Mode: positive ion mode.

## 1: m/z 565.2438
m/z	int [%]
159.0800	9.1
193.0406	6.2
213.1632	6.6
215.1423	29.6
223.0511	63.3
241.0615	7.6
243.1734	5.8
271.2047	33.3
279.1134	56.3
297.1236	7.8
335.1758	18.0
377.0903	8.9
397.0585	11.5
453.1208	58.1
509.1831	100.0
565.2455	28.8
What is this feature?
Tentative composition C29H43O7P2+. Estimated probability 0.58. Eluted at 2226 s.
Peak formulas, by exact mass: 159.0800 C11H11O+; 213.1632 C16H21+; 215.1423 C15H19O+; 223.0511 C11H12O3P+; 241.0615 C11H14O4P+; 243.1734 C17H23O+; 271.2047 C19H27O+; 279.1134 C15H20O3P+; 297.1236 C15H22O4P+; 335.1758 C19H28O3P+; 377.0903 C15H23O7P2+; 397.0585 C17H19O7P2+; 453.1208 C21H27O7P2+; 509.1831 C25H35O7P2+ (loss of C4H8); 565.2455 precursor

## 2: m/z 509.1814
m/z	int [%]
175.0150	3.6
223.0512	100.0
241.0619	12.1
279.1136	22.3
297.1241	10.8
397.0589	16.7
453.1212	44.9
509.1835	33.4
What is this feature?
Reads as metal adduct ion. Estimated probability 0.66. Eluted at 2231 s.

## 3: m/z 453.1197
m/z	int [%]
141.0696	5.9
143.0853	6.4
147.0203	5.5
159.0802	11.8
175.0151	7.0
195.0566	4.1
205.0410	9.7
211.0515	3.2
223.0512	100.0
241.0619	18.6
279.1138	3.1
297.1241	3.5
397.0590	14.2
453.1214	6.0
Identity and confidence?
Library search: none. Tentative formulas, best first: C21H27O7P2+ (100% of fragment height). Precursor loses C4H8 to 397.0590. Low-mass fragments fit 143.0853 C11H11+, 141.0696 C11H9+. Eluted at 2244 s.

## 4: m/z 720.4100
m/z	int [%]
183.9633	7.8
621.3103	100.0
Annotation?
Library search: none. Tentative formulas, best first: C39H64NO7P2+ (63% of fragment height); C35H62NO14+ (58% of fragment height). Eluted at 2248 s.

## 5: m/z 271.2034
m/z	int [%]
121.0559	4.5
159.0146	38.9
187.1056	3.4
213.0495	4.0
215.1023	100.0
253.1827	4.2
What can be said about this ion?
Tentative composition C19H27O+. The call may need more than this one scan. Some main peaks are unassigned, so the spectrum may be mixed. Eluted at 2255 s.

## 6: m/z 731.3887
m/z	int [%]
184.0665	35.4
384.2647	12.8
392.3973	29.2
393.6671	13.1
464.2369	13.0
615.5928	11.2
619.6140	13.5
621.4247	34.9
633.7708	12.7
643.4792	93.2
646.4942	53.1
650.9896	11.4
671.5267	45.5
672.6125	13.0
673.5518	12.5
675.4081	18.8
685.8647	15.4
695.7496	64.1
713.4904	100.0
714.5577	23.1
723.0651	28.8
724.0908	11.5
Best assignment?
Tentative composition C38H60NaO12+. A better scan would help confirm this. Some main peaks are unassigned, so the spectrum may be mixed. Eluted at 2260 s.

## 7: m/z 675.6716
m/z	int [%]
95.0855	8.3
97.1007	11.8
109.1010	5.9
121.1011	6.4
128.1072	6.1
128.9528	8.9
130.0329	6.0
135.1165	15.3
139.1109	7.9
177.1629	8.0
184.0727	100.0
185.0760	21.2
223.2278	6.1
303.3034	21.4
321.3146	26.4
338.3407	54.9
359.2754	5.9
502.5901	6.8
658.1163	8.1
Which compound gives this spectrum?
The ion at 338.3407 would be the monomer if this is a proton-bound dimer. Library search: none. No formula scored well. Low-mass fragments fit 135.1165 C10H15+, 128.1072 C7H14NO+, 121.1011 C9H13+, 109.1010 C8H13+, 97.1007 C7H13+, 95.0855 C7H11+. Eluted at 2266 s.

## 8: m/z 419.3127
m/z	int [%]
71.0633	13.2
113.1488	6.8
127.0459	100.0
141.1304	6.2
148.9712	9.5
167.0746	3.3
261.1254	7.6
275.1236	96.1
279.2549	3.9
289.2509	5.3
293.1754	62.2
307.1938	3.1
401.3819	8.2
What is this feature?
The ion is C26H43O4+. A better scan would help confirm this. Some main peaks are unassigned, so the spectrum may be mixed. Eluted at 2269 s.

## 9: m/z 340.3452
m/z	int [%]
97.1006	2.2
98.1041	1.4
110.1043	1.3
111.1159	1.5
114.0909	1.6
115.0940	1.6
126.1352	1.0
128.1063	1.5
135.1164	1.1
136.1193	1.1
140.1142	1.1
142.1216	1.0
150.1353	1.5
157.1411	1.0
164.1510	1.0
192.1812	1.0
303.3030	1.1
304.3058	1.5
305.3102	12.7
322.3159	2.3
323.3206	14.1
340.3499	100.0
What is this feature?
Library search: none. No formula scored well. Precursor loses NH3 to 323.3206, H2O + NH3 to 305.3102. Low-mass fragments fit 135.1164 C10H15+, 128.1063 C7H14NO+, 114.0909 C6H12NO+, 111.1159 C8H15+, 97.1006 C7H13+. Eluted at 2269 s.

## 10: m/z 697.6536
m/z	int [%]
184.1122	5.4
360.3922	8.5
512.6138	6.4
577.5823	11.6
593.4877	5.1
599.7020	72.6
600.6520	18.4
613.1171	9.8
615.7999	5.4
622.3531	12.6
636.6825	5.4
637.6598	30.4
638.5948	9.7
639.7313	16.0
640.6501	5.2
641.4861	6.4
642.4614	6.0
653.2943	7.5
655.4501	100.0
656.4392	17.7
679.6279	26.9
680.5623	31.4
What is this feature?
Tentative composition C44H86N2NaO2+. This ion alone may not settle the call. Some main peaks are unassigned, so the spectrum may be mixed. Eluted at 2271 s.

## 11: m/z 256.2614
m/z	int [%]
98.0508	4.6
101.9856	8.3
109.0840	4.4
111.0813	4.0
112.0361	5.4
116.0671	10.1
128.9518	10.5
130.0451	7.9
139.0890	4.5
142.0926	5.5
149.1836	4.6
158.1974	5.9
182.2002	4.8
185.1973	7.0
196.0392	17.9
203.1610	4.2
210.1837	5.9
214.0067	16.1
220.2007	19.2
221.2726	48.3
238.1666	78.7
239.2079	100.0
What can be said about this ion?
Tentative composition C16H34NO+. Some main peaks are unassigned, so the spectrum may be mixed. Eluted at 2275 s.

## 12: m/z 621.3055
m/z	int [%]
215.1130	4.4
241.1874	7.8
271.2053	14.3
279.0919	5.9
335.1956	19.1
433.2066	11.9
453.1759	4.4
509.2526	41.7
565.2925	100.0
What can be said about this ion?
The ion is C33H51O7P2+. A better scan would help confirm this. Eluted at 2277 s.

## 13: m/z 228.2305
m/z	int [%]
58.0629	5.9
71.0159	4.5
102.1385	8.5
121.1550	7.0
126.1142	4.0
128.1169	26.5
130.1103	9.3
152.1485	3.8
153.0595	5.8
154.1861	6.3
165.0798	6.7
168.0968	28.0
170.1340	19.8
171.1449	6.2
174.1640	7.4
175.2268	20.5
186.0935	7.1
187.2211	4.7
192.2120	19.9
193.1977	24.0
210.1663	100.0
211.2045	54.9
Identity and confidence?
Tentative composition C14H30NO+. Some main peaks are unassigned, so the spectrum may be mixed. Eluted at 2283 s.

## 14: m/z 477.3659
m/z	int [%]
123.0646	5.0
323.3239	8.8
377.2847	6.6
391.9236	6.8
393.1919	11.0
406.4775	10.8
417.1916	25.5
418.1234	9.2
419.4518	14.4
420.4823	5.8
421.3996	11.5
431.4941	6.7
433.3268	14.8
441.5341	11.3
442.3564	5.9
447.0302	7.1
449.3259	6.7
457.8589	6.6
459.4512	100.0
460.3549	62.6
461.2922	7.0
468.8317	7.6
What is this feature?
Tentative composition C28H49N2O4+. A better scan would help confirm this. Eluted at 2287 s.

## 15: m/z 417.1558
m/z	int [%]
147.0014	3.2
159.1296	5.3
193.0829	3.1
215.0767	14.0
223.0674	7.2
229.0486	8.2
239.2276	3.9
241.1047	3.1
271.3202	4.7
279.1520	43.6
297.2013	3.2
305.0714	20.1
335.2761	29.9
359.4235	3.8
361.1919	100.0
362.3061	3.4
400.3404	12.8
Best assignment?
Tentative composition C19H31O6P2+. A better scan would help confirm this. Eluted at 2291 s.

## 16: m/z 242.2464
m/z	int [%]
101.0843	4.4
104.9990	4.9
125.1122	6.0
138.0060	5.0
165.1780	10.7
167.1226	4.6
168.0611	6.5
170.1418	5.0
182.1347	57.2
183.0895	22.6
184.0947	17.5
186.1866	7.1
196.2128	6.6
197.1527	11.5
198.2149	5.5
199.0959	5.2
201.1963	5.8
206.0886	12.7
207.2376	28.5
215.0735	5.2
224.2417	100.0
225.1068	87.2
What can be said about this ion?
Tentative composition C15H32NO+. A better scan would help confirm this. Some main peaks are unassigned, so the spectrum may be mixed. Eluted at 2307 s.

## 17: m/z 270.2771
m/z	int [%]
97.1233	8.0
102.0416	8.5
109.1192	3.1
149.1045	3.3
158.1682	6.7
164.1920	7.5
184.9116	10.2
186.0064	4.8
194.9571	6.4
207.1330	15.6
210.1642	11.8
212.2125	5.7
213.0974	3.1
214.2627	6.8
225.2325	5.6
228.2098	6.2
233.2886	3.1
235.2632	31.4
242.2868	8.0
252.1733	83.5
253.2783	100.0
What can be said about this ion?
The ion is C17H36NO+. A better scan would help confirm this. Some main peaks are unassigned, so the spectrum may be mixed. Eluted at 2310 s.

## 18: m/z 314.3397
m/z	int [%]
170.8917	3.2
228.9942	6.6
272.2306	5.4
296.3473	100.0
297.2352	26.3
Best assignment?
Tentative composition C20H44NO+. A better scan would help confirm this. Eluted at 2315 s.

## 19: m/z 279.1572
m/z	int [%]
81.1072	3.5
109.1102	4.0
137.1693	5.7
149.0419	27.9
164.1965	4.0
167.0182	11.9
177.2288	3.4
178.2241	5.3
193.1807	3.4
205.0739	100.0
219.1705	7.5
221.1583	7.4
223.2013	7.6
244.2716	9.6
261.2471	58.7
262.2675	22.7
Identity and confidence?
The ion is C16H23O4+. A better scan would help confirm this. Some main peaks are unassigned, so the spectrum may be mixed. Eluted at 2318 s.

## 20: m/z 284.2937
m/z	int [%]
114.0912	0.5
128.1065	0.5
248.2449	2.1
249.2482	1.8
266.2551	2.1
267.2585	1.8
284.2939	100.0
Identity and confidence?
Tentative composition C18H38NO+. Eluted at 2318 s.

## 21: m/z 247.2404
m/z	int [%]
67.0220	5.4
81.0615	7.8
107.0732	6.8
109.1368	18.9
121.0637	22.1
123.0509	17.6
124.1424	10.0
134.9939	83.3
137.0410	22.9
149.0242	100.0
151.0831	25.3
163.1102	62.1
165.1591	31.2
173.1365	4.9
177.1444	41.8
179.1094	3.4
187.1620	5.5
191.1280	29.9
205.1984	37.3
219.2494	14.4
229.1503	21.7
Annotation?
The ion is C18H31+. A better scan would help confirm this. Some main peaks are unassigned, so the spectrum may be mixed. Eluted at 2326 s.

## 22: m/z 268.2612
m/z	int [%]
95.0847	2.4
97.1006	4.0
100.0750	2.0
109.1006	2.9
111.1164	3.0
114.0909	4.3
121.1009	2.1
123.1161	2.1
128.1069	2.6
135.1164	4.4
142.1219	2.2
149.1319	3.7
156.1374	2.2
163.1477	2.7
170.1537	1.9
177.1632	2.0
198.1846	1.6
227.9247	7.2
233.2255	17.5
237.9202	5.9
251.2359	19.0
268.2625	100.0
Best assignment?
Tentatively the lipid FA 17:1 amide (C17H33NO, [M+H]+). Estimated probability 0.57. Eluted at 2327 s.
Peak formulas, by exact mass: 95.0847 C7H11+; 97.1006 C7H13+; 100.0750 C5H10NO+; 109.1006 C8H13+; 111.1164 C8H15+; 114.0909 C6H12NO+; 121.1009 C9H13+; 123.1161 C9H15+; 128.1069 C7H14NO+; 135.1164 C10H15+; 142.1219 C8H16NO+; 156.1374 C9H18NO+; 170.1537 C10H20NO+ (loss of C7H14); 198.1846 C12H24NO+ (loss of C5H10); 233.2255 C17H29+ (loss of H2O + NH3); 251.2359 C17H31O+ (loss of NH3); 268.2625 precursor

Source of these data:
Organism: Homo sapiens
MS platform: LTQ Orbitrap Velos
Study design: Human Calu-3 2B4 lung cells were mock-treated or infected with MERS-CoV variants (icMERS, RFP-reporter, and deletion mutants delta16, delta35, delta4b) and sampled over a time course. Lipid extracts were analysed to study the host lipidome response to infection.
Sample metadata: method: lipidomics, positive mode; material: Calu-3 2B4 cells; treatment: MERS-CoV expressing RFP infection; time: 7 hours
Data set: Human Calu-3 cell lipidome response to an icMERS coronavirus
